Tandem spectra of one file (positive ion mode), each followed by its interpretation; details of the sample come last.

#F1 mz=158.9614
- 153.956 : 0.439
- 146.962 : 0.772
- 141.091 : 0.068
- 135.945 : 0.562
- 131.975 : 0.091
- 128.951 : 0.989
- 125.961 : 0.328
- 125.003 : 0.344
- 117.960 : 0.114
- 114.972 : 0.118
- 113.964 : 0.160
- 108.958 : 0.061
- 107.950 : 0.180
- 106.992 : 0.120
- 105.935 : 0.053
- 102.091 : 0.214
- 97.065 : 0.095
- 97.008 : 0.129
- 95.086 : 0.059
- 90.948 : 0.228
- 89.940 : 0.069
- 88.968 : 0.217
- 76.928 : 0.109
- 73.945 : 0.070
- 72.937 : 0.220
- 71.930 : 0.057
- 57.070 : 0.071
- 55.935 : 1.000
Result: Likely inorganic or metal-containing ion. Elutes at 2.6 min.

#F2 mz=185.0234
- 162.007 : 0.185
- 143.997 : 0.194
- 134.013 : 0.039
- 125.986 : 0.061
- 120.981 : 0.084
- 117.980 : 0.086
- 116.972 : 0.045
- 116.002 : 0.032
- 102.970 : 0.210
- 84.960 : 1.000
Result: Likely calcium adduct ion: CaC5H9N2O3+. Elutes at 2.6 min.

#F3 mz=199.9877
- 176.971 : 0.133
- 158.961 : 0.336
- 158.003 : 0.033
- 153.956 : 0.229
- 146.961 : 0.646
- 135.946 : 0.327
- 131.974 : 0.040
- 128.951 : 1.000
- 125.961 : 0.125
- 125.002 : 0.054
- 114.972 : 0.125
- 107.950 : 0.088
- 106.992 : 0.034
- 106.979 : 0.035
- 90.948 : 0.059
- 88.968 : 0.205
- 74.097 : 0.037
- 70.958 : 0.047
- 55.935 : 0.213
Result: Likely inorganic or metal-containing ion. Elutes at 2.6 min.

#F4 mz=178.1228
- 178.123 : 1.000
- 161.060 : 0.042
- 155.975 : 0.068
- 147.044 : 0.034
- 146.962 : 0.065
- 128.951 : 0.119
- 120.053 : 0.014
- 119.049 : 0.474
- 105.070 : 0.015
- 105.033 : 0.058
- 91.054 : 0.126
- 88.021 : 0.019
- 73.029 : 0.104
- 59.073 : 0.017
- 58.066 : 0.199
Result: Likely trimethyl(phenacyl)azanium, C[N+](C)(C)CC(=O)c1ccccc1 (C11H16NO, [M]+). Elutes at 2.7 min.
Structure candidates for C11H16NO [M]+, most likely first: trimethyl(phenacyl)azanium, C[N+](C)(C)CC(=O)c1ccccc1 (0.75); not listed (0.25)
Annotated peaks: 58.066 C3H8N+ dimethyliminium; 91.054 C7H7+ (loss of C4H9NO); 105.033 C7H5O+ benzoyl; 119.049 C8H7O+ (loss of C3H9N); 178.123 C11H16NO+ precursor

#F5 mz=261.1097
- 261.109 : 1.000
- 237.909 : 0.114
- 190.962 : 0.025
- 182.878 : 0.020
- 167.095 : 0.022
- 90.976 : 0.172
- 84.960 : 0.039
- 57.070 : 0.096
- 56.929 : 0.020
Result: The ion is C13H18NaO4+. This ion alone may not settle the call. Elutes at 2.7 min.

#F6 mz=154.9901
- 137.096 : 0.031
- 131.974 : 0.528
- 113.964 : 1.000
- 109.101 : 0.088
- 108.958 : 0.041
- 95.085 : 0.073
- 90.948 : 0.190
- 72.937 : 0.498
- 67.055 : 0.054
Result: Likely inorganic or metal-containing ion. Elutes at 2.7 min.

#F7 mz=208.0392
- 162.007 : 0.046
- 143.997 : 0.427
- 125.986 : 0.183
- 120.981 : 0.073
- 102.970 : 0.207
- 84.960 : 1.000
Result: Likely calcium adduct ion: CaC7H10N3O2+. Elutes at 2.7 min.

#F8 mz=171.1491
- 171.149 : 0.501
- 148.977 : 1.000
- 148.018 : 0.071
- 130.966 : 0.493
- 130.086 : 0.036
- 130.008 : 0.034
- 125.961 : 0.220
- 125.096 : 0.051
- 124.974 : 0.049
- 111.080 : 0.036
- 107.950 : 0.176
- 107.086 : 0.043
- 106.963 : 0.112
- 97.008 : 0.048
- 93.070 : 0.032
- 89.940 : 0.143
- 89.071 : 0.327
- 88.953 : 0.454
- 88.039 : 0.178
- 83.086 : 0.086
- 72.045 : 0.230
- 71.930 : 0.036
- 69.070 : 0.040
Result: Best ion formula, uncertain: C9H19N2O+. This scan alone may not settle the call. Much of the strong signal is not assigned to this ion. Elutes at 2.8 min.

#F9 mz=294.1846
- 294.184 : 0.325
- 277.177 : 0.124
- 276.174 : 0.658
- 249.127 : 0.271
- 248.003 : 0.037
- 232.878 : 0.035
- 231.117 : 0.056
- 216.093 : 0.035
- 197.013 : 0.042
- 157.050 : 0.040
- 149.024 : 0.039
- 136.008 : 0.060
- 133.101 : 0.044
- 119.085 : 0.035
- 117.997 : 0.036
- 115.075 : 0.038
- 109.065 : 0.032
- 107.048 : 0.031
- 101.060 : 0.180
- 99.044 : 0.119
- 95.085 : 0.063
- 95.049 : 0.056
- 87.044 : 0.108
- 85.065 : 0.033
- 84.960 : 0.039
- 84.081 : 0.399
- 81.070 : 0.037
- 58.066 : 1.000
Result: Tentatively E-10-Hydroxyamitriptyline, CN(C)CCC=C1c2ccccc2CC(O)c2ccccc21 (C20H23NO, [M+H]+). Class: Dibenzocycloheptenes. Elutes at 2.8 min.
Structure candidates for C20H23NO [M+H]+, most likely first: E-10-Hydroxyamitriptyline, CN(C)CCC=C1c2ccccc2CC(O)c2ccccc21 (0.66); CN(C)CCCC1(O)c2ccccc2C=Cc2ccccc21 (0.07); not listed (0.27)
Annotated peaks: 58.066 C3H8N+; 84.081 C5H10N+; 95.049 C6H7O+; 95.085 C7H11+; 133.101 C10H13+; 231.117 C18H15+ (loss of C2H9NO); 249.127 C18H17O+ (loss of C2H7N); 276.174 C20H22N+ (loss of H2O); 294.184 C20H24NO+ precursor

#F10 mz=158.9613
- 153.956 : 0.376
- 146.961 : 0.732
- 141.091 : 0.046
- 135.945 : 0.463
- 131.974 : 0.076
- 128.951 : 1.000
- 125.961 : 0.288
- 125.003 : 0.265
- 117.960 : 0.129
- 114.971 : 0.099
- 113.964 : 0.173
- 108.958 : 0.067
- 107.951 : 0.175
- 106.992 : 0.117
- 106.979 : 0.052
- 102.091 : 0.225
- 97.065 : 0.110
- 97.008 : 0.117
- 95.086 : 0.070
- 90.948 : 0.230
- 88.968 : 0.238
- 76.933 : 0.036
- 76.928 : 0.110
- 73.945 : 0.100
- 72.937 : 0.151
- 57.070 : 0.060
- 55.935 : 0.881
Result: Likely inorganic or metal-containing ion. Elutes at 2.8 min.

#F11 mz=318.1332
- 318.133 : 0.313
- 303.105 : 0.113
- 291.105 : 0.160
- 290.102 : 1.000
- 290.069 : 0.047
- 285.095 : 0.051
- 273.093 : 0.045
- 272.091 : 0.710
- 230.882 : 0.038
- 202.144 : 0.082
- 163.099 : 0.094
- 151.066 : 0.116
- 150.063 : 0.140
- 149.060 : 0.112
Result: Ion C17H20NO5+, likely [M+H]+ of C17H19NO5; structure open. This scan alone may not settle the call. Elutes at 2.8 min.
Annotated peaks: 149.060 C9H9O2+; 272.091 C15H14NO4+ (loss of C2H6O); 290.102 C15H16NO5+ (loss of C2H4); 318.133 C17H20NO5+ precursor

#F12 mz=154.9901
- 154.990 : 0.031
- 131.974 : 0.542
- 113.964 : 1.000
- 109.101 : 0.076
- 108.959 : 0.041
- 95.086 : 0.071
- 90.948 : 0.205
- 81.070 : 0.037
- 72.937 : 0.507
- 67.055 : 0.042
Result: Likely inorganic or metal-containing ion. Elutes at 2.9 min.

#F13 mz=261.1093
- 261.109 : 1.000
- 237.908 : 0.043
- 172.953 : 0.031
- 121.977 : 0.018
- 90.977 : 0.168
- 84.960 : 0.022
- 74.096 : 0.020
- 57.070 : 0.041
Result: The ion is C13H18NaO4+. This ion alone may not settle the call. Elutes at 2.9 min.

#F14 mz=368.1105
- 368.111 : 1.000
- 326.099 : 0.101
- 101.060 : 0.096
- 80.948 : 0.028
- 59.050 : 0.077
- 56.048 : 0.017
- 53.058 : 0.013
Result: Best ion formula, uncertain: C18H19NNaO6+. Elutes at 2.9 min.
Structure candidates for C18H19NO6 [M+Na]+, most likely first: COc1cc(OC)c(C2CC(=O)Oc3cc(C)[nH]c(=O)c32)cc1OC (0.26); COc1cc(OC)c(C2CC(=O)Oc3cc(C)[nH]c(=O)c32)c(OC)c1 (0.14); COc1cc(C2CC(=O)Oc3cc(C)[nH]c(=O)c32)cc(OC)c1OC (0.07); COc1ccc(C2CC(=O)Oc3cc(C)[nH]c(=O)c32)c(OC)c1OC (0.05); not listed (0.48)
Annotated peaks: 59.050 C3H7O+; 101.060 C5H9O2+; 326.099 C16H17NNaO5+ (loss of C2H2O); 368.111 C18H19NNaO6+ precursor

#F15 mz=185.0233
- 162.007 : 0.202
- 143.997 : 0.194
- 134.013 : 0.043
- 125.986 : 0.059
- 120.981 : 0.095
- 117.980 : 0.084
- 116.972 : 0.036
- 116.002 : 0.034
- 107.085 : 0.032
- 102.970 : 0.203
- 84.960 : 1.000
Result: Likely calcium adduct ion: CaC5H9N2O3+. Elutes at 3.0 min.

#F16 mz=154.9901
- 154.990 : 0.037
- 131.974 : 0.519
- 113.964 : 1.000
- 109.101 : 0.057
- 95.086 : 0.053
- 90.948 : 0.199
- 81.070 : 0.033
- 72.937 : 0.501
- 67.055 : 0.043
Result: Likely inorganic or metal-containing ion. Elutes at 3.1 min.

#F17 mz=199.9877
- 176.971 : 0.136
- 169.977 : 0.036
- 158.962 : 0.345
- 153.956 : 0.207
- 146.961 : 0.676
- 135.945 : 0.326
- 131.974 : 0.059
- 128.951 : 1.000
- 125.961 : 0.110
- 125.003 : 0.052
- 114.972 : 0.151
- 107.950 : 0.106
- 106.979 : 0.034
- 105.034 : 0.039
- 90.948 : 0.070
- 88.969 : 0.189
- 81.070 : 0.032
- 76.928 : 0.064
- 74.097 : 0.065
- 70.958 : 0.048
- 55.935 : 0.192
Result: Likely inorganic or metal-containing ion. Elutes at 3.1 min.

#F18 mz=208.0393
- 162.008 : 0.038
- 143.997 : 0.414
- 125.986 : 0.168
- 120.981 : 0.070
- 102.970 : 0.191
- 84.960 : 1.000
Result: Likely calcium adduct ion: CaC7H10N3O2+. Elutes at 3.1 min.

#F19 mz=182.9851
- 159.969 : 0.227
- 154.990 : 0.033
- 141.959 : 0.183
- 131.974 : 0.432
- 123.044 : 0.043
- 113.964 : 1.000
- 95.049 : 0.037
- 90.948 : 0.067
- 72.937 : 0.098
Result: Likely inorganic or metal-containing ion. Elutes at 3.1 min.

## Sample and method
Organism: Leptospira
Instrument: Q Exactive
Preparation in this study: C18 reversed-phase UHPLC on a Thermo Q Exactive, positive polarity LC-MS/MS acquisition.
Run details: run type: standard; material: standard mix; method: C18 RP-UHPLC Q Exactive positive mode
